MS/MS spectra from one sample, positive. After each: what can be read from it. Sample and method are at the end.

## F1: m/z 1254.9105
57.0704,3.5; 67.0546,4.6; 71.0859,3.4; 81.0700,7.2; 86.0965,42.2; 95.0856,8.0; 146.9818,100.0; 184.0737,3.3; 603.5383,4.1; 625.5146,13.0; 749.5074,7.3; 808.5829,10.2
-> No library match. No confident formula. Small ions: 95.0856 C7H11+, 86.0965 C5H12N+, 81.0700 C6H9+. It comes off at 7.6 min.

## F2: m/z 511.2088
91.9315,0.5; 104.1069,1.0; 142.0266,3.3 C6H6O4+•; 218.9041,0.5; 391.1527,3.0; 511.2097,100.0 C30H32NaO6+ (precursor)
-> Ion formula probably C30H32NaO6+. It comes off at 7.5 min.

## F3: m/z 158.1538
55.9349,2.9; 57.0704,10.0 C4H9+; 76.9332,1.6; 90.9767,13.5; 102.0914,38.7 C5H12NO+ (C4H8 lost); 112.1120,2.0 C7H14N+ (C2H6O lost); 117.9592,5.3; 128.9509,3.7; 135.9456,2.3; 135.9701,2.8; 146.9613,2.4; 158.1541,100.0 C9H20NO+ (precursor)
-> Likely formula C9H19NO ([M+H]+, ion C9H20NO+). It comes off at 7.7 min.

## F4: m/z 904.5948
57.0703,41.3 C4H9+; 67.0546,29.7 C5H7+; 69.0702,16.6 C5H9+; 71.0858,44.1 C5H11+; 79.0544,19.2 C6H7+; 81.0701,38.3 C6H9+; 83.0858,23.9 C6H11+; 85.1013,23.2 C6H13+; 86.0965,26.9 C5H12N+; 91.0544,34.2 C7H7+; 93.0703,25.3 C7H9+; 95.0855,52.8 C7H11+; 97.1013,18.0 C7H13+; 104.1071,14.6 C5H14NO+; 105.0699,27.1 C8H9+; 109.1012,18.6 C8H13+; 117.0700,12.5 C9H9+; 119.0857,30.2 C9H11+; 123.1173,7.8 C9H15+; 131.0855,8.2 C10H11+; 133.1012,16.9 C10H13+; 146.9820,20.3; 184.0733,86.0 C5H15NO4P+; 203.1793,19.6 C15H23+; 305.9810,18.7; 341.3054,100.0 C21H41O3+; 627.5355,80.9 C41H71O4+; 628.5371,13.9
-> Ion formula probably C47H87NO13P+. It comes off at 7.6 min.

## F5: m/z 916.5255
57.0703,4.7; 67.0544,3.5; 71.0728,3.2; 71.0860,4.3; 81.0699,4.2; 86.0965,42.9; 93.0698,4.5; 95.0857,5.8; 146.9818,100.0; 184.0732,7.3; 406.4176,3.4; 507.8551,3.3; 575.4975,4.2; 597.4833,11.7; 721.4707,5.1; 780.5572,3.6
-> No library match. No confident formula. Small ions: 95.0857 C7H11+, 86.0965 C5H12N+. It comes off at 7.7 min.

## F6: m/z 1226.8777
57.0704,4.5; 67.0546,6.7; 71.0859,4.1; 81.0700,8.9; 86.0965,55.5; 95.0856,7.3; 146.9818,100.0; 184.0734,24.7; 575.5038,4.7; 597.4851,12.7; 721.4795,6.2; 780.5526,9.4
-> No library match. No confident formula. Small ions: 95.0856 C7H11+, 86.0965 C5H12N+, 81.0700 C6H9+, 67.0546 C5H7+. It comes off at 7.6 min.

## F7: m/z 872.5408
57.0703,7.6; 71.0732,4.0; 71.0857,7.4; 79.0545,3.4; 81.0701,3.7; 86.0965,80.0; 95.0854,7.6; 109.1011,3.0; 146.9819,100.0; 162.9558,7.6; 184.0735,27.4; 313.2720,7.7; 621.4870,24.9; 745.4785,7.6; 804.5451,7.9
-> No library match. No confident formula. Small ions: 95.0854 C7H11+, 86.0965 C5H12N+, 71.0857 C5H11+, 57.0703 C4H9+. It comes off at 7.6 min.

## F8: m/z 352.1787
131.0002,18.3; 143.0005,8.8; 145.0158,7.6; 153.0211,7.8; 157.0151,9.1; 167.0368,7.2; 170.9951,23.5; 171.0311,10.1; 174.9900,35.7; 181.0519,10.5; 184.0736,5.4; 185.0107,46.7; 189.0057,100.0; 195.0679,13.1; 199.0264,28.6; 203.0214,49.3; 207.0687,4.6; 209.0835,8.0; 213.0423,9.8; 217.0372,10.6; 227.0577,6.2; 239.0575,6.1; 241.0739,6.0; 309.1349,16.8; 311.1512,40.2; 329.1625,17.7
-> Likely metal adduct ion. It comes off at 7.7 min.

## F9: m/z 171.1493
55.0548,4.2 C4H7+; 72.0447,64.8 C3H6NO+ (C6H13N lost); 83.0857,15.9 C6H11+ (C3H8N2O lost); 88.9527,46.2; 89.0710,89.9 C3H9N2O+ (C6H10 lost); 89.9400,3.9; 100.1122,12.2 C6H14N+ (C3H5NO lost); 106.9632,14.1; 107.9504,3.4; 124.9734,6.0; 125.9614,13.9; 130.0502,3.0; 130.0614,11.3; 130.9664,19.8; 147.9901,3.8; 148.9771,35.0; 171.1494,100.0 C9H19N2O+ (precursor)
-> Likely formula C9H18N2O ([M+H]+, ion C9H19N2O+). It comes off at 7.6 min.
Structure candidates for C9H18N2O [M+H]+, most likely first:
  3-Cyclohexyl-1,1-dimethylurea, CN(C)C(=O)NC1CCCCC1 (0.32)
  1-Cyclohexyl-3-ethylurea, CCNC(=O)NC1CCCCC1 (0.04)
  something else (0.64)

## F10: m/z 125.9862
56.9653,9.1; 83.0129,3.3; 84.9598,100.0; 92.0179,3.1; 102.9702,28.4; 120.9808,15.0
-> Likely calcium adduct ion: CaC3H4NO2+. It comes off at 7.6 min.

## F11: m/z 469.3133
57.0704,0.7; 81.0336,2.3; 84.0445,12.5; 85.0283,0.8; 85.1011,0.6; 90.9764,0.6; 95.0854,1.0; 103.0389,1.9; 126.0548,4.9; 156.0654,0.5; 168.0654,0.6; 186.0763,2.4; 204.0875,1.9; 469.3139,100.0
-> Ion formula C24H46NaO7+; adduct and structure open. This ion alone may not settle the call. It comes off at 7.6 min.

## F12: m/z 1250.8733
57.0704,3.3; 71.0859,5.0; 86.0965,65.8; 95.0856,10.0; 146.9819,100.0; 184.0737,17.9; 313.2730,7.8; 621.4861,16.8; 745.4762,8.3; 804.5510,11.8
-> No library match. No confident formula. Small ions: 95.0856 C7H11+, 86.0965 C5H12N+. It comes off at 7.6 min.

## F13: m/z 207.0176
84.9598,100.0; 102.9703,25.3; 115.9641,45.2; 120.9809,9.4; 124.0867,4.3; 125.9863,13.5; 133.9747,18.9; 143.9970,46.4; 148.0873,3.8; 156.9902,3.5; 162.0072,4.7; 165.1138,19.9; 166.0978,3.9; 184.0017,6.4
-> Likely inorganic or metal-containing ion. It comes off at 7.7 min.

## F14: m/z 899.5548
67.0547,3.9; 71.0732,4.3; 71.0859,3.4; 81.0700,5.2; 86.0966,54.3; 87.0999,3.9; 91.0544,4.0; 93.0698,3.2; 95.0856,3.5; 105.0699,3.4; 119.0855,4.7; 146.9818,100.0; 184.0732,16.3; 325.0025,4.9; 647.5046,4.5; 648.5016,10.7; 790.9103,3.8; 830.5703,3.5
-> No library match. No confident formula. Small ions: 86.0966 C5H12N+, 81.0700 C6H9+. It comes off at 7.7 min.

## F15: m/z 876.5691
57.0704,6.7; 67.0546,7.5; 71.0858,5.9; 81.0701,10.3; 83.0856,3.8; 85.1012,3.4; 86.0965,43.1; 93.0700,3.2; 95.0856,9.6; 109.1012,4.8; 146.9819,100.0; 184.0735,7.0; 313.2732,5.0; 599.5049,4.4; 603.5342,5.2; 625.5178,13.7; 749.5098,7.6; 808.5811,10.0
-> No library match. No confident formula. Small ions: 95.0856 C7H11+, 86.0965 C5H12N+, 81.0701 C6H9+, 71.0858 C5H11+, 67.0546 C5H7+, 57.0704 C4H9+. It comes off at 7.5 min.
